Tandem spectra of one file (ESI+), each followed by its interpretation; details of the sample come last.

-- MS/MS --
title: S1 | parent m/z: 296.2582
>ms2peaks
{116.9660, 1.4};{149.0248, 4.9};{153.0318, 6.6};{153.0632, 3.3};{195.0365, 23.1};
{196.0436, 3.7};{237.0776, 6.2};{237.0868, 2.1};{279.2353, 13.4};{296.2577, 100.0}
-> Ion formula probably C18H34NO2+. A better scan would help confirm this. Observed at 95 s.

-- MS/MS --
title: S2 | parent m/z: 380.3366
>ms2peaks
{57.0736, 4.2};{85.1032, 2.9};{89.0607, 6.2};{133.0857, 8.1};{149.0237, 3.1};
{177.1106, 4.5};{195.1219, 21.6} [C8H19O5+];{362.3078, 2.4};{363.3113, 100.0} [C20H43O5+ loss of NH3];{380.3394, 26.4} [C20H46NO5+ (precursor)]
-> Likely 3,6,9,12-Tetraoxatetracosan-1-ol, CCCCCCCCCCCCOCCOCCOCCOCCO or a close isomer (C20H42O5, [M+NH4]+). Class: Organooxygen compounds. Estimated probability 0.74. Observed at 96 s.
Structure candidates for C20H42O5 [M+NH4]+, most likely first: 3,6,9,12-Tetraoxatetracosan-1-ol, CCCCCCCCCCCCOCCOCCOCCOCCO: 74%; 2-[2-[2-[2-(9-methylundecoxy)ethoxy]ethoxy]ethoxy]ethanol, CCC(C)CCCCCCCCOCCOCCOCCOCCO: 3%; 2-[2-[2-[2-(10-methylundecoxy)ethoxy]ethoxy]ethoxy]ethanol, CC(C)CCCCCCCCCOCCOCCOCCOCCO: 3%; not listed: 20%

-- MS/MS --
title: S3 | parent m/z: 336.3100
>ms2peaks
{57.0723, 6.4};{71.0888, 6.0};{85.1020, 5.8} [C6H13+];{89.0605, 5.6};{99.1171, 3.6};
{133.0860, 7.1};{151.0966, 34.1} [C6H15O4+];{318.2589, 3.5};{319.2841, 100.0} [C18H39O4+ loss of NH3];{336.3095, 23.2} [C18H42NO4+ (precursor)]
-> Tentatively Triethylene Glycol Monododecyl Ether, CCCCCCCCCCCCOCCOCCOCCO or a related isomer (C18H38O4, [M+NH4]+). Class: Organooxygen compounds. Estimated probability 0.66. Observed at 98 s.
Structure candidates for C18H38O4 [M+NH4]+, most likely first: Triethylene Glycol Monododecyl Ether, CCCCCCCCCCCCOCCOCCOCCO: 66%; 2-[2-[2-(10-methylundecoxy)ethoxy]ethoxy]ethanol, CC(C)CCCCCCCCCOCCOCCOCCO: 7%; 2-[2-[2-(3-methylundecoxy)ethoxy]ethoxy]ethanol, CCCCCCCCC(C)CCOCCOCCOCCO: 4%; 2-[2-[2-(9-methylundecoxy)ethoxy]ethoxy]ethanol, CCC(C)CCCCCCCCOCCOCCOCCO: 4%; not listed: 19%

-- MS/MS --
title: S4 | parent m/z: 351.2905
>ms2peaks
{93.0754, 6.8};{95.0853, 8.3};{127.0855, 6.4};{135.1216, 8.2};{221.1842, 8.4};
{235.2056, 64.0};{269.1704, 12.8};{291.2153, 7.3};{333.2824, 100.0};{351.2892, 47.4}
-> By mass alone: 95.0853 C7H11+. Observed at 98 s.

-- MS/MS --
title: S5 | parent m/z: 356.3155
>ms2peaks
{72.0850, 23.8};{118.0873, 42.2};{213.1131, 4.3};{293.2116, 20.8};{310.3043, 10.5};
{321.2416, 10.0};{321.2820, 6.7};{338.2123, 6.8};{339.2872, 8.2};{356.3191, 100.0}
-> By mass alone: 118.0873 C5H12NO2+. Observed at 98 s.

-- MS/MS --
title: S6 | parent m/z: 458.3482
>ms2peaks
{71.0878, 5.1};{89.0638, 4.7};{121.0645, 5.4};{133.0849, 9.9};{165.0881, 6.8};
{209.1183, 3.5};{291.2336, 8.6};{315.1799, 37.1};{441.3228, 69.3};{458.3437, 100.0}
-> Precursor loses NH3 to 441.3228. Observed at 99 s.

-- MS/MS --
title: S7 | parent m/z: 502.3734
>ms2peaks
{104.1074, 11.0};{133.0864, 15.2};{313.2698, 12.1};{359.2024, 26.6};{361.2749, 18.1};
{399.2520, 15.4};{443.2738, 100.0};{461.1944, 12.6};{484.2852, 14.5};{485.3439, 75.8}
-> Ion formula probably C27H52NO7+. A better scan would help confirm this. Observed at 99 s.

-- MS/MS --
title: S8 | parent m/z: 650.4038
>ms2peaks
{184.0732, 30.3} [C5H15NO4P+];{195.0338, 2.7};{456.3370, 4.6};{496.3467, 3.0};{547.1786, 1.9};
{632.3716, 1.4};{632.3928, 4.1} [C32H59NO9P+ loss of H2O];{632.4305, 4.8};{648.3403, 5.2};{650.4014, 100.0} [C32H61NO10P+ (precursor)]
-> Ion formula probably C32H61NO10P+. Class: Glycerophospholipids. Estimated probability 0.73. Observed at 99 s.

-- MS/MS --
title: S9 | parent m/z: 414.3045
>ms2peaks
{104.0545, 18.6};{133.0320, 24.7} [C5H9O2S+];{150.0584, 72.8} [C5H12NO2S+];{271.1539, 25.4};{293.1813, 6.9};
{294.1826, 8.5};{366.3009, 32.8} [C22H40NO3+ loss of CH4S];{396.2939, 9.4} [C23H42NO2S+ loss of H2O];{397.2954, 26.2};{414.3058, 100.0} [C23H44NO3S+ (precursor)]
-> Tentatively the lipid FA 18:1 amide of methionine (C23H43NO3S, [M+H]+). Estimated probability 0.60. Observed at 100 s.

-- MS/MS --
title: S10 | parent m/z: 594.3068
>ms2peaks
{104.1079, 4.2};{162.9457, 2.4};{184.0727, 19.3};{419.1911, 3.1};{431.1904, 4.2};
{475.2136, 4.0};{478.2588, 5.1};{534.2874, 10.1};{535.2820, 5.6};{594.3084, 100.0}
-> Precursor loses C2H4O2 to 534.2874. By mass alone: 104.1079 C5H14NO+. Commonly read as 104.1079 (choline), though other structures fit. Observed at 101 s.

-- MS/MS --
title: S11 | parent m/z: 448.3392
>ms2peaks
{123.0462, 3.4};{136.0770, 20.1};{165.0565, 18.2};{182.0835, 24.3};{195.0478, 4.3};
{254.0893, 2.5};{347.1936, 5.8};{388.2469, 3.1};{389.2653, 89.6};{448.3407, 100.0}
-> Precursor loses C3H9N to 389.2653. By mass alone: 136.0770 C8H10NO+. Commonly read as 136.0770 (tyrosine immonium), though other structures fit. Observed at 106 s.

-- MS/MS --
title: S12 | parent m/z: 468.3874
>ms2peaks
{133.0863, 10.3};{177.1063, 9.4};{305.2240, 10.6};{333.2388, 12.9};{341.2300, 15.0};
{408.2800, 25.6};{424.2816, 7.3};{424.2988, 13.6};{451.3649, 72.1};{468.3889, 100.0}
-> Composition C24H54NO7+; not identified further. A better scan would help confirm this. Observed at 111 s.

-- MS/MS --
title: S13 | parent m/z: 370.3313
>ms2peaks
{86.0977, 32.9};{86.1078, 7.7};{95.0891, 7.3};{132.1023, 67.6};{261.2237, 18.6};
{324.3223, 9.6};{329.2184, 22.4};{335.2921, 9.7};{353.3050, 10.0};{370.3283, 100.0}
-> Precursor loses NH3 to 353.3050. By mass alone: 86.0977 C5H12N+. Commonly read as 86.0977 (leucine or isoleucine immonium), though other structures fit. Observed at 113 s.

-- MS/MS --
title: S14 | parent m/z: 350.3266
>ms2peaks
{57.0732, 7.4};{71.0877, 5.2};{85.1028, 4.1};{89.0603, 8.0};{133.0851, 4.0};
{151.0957, 27.4} [C6H15O4+];{251.0805, 4.1};{309.2395, 2.8};{333.2996, 100.0} [C19H41O4+ loss of NH3];{350.3257, 24.8} [C19H44NO4+ (precursor)]
-> Tentatively 2-[2-(2-tridecoxyethoxy)ethoxy]ethanol, CCCCCCCCCCCCCOCCOCCOCCO or a related isomer (C19H40O4, [M+NH4]+). Estimated probability 0.51. Observed at 115 s.
Structure candidates for C19H40O4 [M+NH4]+, most likely first: 2-[2-(2-tridecoxyethoxy)ethoxy]ethanol, CCCCCCCCCCCCCOCCOCCOCCO: 35%; 2-[2-[2-(11-methyldodecoxy)ethoxy]ethoxy]ethanol, CC(C)CCCCCCCCCCOCCOCCOCCO: 5%; not listed: 60%

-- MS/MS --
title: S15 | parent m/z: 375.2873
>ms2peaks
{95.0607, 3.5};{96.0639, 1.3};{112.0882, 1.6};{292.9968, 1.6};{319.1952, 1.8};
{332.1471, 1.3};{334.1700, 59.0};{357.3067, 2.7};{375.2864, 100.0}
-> Composition C22H40NaO3+; not identified further. This ion alone may not settle the call. Observed at 116 s.

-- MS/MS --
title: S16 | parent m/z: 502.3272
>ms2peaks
{86.0967, 1.3};{104.1072, 6.7} [C5H14NO+];{339.2880, 3.2};{441.2390, 4.3};{443.2531, 62.8} [C21H41NaO6P+ loss of C3H9N];
{459.2484, 21.6};{502.3259, 100.0} [C24H50NNaO6P+ (precursor)]
-> Likely the lipid LPC O-16:1 (C24H50NO6P, [M+Na]+). Estimated probability 0.83. Observed at 116 s.

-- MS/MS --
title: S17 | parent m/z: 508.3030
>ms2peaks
{358.2842, 3.5};{366.1399, 2.2};{367.2848, 100.0} [C22H39O4+];{386.2763, 4.6};{403.2854, 3.9};
{404.2889, 14.4};{430.2751, 2.8};{447.2740, 2.6};{448.2814, 39.0} [C22H43NO6P+ loss of C2H4O2];{508.3034, 38.3} [C24H47NO8P+ (precursor)]
-> Likely the lipid PE 19:1 (C24H46NO8P, [M+H]+). Estimated probability 0.84. Observed at 117 s.

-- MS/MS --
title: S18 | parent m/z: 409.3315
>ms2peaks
{57.0736, 14.2};{71.0883, 14.0};{151.0752, 31.2} [C9H11O2+];{163.0744, 14.4} [C10H11O2+];{165.0907, 35.6} [C10H13O2+];
{177.0906, 29.8} [C11H13O2+];{179.1060, 16.6} [C11H15O2+];{191.1063, 14.7} [C12H15O2+];{391.3206, 14.9} [C25H43O3+ loss of H2O];{409.3318, 100.0} [C25H45O4+ (precursor)]
-> Ion formula probably C25H45O4+. A better scan would help confirm this. Estimated probability 0.74. Observed at 119 s.

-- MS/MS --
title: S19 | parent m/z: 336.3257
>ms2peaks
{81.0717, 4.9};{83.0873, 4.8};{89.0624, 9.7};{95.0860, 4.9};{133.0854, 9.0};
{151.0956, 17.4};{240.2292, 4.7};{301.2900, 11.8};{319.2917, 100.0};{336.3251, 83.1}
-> Ion formula probably C22H42NO+. A better scan would help confirm this. Some main peaks are unassigned, so the spectrum may be mixed. Observed at 120 s.

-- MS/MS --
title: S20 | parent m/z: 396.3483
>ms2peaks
{86.0979, 29.8};{132.1021, 54.4} [C6H14NO2+];{149.0220, 13.7};{265.2592, 4.2};{280.2623, 5.0} [C18H34NO+];
{350.3432, 8.0} [C23H44NO+ loss of CH2O2];{378.3361, 9.2} [C24H44NO2+ loss of H2O];{379.2110, 4.2};{379.3310, 4.8};{396.3485, 100.0} [C24H46NO3+ (precursor)]
-> Likely the lipid FA 18:1 amide of leucine (C24H45NO3, [M+H]+). Estimated probability 0.85. Observed at 120 s.

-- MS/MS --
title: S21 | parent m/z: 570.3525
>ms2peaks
{104.1086, 6.5};{133.0856, 3.1};{217.0130, 2.5};{371.2257, 6.0};{376.3229, 15.9} [C24H42NO2+];
{475.0547, 3.1};{511.2779, 42.7} [C25H45NaO7P+ loss of C3H9N];{512.3607, 15.6};{553.4216, 5.3};{570.3548, 100.0} [C28H54NNaO7P+ (precursor)]
-> Tentatively the lipid LPC 20:2 (C28H54NO7P, [M+Na]+). Estimated probability 0.52. Observed at 122 s.

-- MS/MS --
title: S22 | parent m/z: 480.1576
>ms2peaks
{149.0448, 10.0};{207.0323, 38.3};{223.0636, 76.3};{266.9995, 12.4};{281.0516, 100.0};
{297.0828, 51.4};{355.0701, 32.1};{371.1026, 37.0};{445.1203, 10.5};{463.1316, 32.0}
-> Precursor loses NH3 to 463.1316, H2O + NH3 to 445.1203. Observed at 126 s.

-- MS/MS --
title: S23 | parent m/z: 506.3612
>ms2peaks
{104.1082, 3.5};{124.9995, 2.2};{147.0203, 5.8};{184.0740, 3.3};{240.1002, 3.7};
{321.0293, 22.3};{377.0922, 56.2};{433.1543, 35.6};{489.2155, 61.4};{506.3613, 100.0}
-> Ion formula probably C26H53NO6P+. Some main peaks are unassigned, so the spectrum may be mixed. Observed at 126 s.

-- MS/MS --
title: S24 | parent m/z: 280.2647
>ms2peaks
{55.0579, 10.5};{67.0578, 13.5};{69.0733, 10.3};{81.0721, 17.3};{95.0885, 17.3};
{133.0989, 12.0};{161.1322, 9.4};{245.2268, 45.3} [C18H29+ loss of H2O + NH3];{263.2380, 70.1} [C18H31O+ loss of NH3];{280.2634, 100.0} [C18H34NO+ (precursor)]
-> Ion formula probably C18H34NO+. Estimated probability 0.84. Observed at 128 s.

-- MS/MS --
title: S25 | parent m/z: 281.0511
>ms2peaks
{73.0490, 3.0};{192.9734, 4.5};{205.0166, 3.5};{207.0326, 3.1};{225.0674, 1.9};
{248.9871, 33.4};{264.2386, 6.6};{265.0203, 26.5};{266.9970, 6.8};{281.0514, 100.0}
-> Ion formula probably C20H10P+. Possibly formed in the source. Observed at 128 s.

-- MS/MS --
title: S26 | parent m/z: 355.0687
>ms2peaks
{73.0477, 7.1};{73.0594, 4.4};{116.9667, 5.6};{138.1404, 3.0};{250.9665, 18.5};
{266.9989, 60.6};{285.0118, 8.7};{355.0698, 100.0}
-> Likely siloxane background ion. Estimated probability 0.95. Observed at 128 s.

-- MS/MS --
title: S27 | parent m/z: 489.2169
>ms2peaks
{117.0110, 2.1};{147.0204, 16.6} [C5H8O3P+];{175.0158, 4.4} [C6H8O4P+];{241.0611, 2.6};{321.0294, 47.7} [C11H15O7P2+];
{377.0918, 100.0} [C15H23O7P2+];{433.1543, 36.9} [C19H31O7P2+ loss of C4H8];{489.2154, 55.0} [C23H39O7P2+ (precursor)]
-> Ion formula probably C23H39O7P2+. This ion alone may not settle the call. Estimated probability 0.59. Observed at 129 s.

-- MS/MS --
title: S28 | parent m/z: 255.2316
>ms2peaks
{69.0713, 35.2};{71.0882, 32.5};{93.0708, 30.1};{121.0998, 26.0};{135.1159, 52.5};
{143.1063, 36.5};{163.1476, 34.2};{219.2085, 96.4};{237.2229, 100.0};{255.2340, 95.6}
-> Composition C16H31O2+; not identified further. Observed at 130 s.

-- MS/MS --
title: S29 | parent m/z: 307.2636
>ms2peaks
{67.0565, 12.2};{81.0705, 15.3} [C6H9+];{95.0861, 13.0} [C7H11+];{109.1037, 6.6};{121.1013, 6.4} [C9H13+];
{123.1166, 12.1} [C9H15+];{173.1323, 8.6};{243.2092, 15.3};{261.2217, 19.5} [C18H29O+ loss of C2H6O];{307.2637, 100.0} [C20H35O2+ (precursor)]
-> Tentatively the lipid FA 18:3 ethyl ester (C20H34O2, [M+H]+). Estimated probability 0.57. Observed at 131 s.

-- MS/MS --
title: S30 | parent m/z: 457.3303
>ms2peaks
{237.1079, 10.3};{283.2436, 5.4} [C21H31+];{295.1964, 11.9};{296.1984, 25.5} [C17H28O4+•];{337.2290, 4.7};
{383.2507, 3.7};{397.2860, 3.8};{421.3127, 3.9} [C29H41O2+ loss of 2 H2O];{439.3228, 33.3} [C29H43O3+ loss of H2O];{457.3304, 100.0} [C29H45O4+ (precursor)]
-> Ion formula probably C29H45O4+. Estimated probability 0.84. Observed at 132 s.

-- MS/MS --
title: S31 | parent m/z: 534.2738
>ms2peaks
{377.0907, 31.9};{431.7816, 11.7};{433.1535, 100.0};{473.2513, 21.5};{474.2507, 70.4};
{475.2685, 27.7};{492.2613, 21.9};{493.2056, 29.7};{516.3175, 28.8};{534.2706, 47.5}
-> Precursor loses C2H2O to 492.2613, C2H4O2 to 474.2507. Observed at 132 s.

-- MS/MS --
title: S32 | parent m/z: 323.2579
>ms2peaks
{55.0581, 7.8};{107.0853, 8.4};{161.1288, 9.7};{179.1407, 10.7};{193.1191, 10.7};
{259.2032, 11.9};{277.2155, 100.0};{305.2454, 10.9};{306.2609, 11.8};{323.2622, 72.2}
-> Ranked ion formulas (unconfirmed): C20H35O3+ (score 0.79, explains 37%). Assuming C20H35O3+: fragment formulas: 277.2155 C18H29O2+, 107.0853 C8H11+. Precursor loses C2H6O to 277.2155. Observed at 133 s.

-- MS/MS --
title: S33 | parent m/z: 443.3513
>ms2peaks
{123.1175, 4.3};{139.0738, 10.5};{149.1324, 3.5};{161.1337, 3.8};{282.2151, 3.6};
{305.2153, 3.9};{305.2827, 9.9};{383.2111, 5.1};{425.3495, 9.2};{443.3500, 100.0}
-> Composition C29H47O3+; not identified further. Observed at 134 s.

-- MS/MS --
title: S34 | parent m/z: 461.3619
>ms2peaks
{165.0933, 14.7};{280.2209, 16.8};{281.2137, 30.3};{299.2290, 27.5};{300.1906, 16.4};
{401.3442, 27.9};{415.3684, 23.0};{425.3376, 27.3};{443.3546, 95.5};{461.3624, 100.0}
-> Composition C29H49O4+; not identified further. Observed at 134 s.

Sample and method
Organism: Rattus norvegicus
Study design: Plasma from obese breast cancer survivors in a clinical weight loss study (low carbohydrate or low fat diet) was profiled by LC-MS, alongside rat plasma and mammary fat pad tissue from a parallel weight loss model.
Material: mammary gland fat pad
Method: QTOF positive mode
Study: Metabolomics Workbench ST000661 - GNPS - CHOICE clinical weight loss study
